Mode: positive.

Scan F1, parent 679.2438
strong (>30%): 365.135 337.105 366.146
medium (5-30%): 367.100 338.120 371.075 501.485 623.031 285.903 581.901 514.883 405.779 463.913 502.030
Ranked ion formulas (unconfirmed): C29H43O18+ (58% of fragment height). Retention 10 s.

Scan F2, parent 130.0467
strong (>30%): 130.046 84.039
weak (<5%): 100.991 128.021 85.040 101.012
Composition C3H9NNaO3+; not identified further. A better scan would help confirm this. Retention 20 s.

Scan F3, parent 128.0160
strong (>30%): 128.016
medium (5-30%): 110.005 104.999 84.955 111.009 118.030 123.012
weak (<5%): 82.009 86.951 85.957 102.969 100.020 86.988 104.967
[M+H]+ of C5H5NOS; best candidate, uncertain: Pyrithione, On1ccccc1=S. Retention 12 s.

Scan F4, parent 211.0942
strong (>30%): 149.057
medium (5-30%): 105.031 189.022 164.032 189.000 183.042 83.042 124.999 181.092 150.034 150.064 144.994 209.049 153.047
Tentative composition C11H15O4+. A better scan would help confirm this. Much of the strong signal is not assigned to this ion. Retention 17 s.

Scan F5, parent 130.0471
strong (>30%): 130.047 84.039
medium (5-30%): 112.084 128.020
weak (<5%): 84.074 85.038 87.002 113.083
Composition C3H9NNaO3+; not identified further. A better scan would help confirm this. Retention 16 s.

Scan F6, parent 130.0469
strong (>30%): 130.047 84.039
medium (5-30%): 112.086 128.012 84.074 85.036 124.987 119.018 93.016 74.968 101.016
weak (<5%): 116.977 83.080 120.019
Composition C3H9NNaO3+; not identified further. A better scan would help confirm this. Retention 16 s.

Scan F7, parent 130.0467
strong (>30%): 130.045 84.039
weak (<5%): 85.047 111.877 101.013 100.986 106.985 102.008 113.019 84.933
Composition C3H9NNaO3+; not identified further. A better scan would help confirm this. Retention 21 s.

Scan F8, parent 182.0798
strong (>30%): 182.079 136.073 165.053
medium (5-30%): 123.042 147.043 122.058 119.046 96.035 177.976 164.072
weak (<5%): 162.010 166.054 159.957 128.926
Composition C9H12NO3+; not identified further. A better scan would help confirm this. Retention 20 s.

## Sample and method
Organism or sample type: Homo sapiens
Acquired on: maXis
Material: skin
Clinical group: healthy
Project: DrugMetabolism
Tags: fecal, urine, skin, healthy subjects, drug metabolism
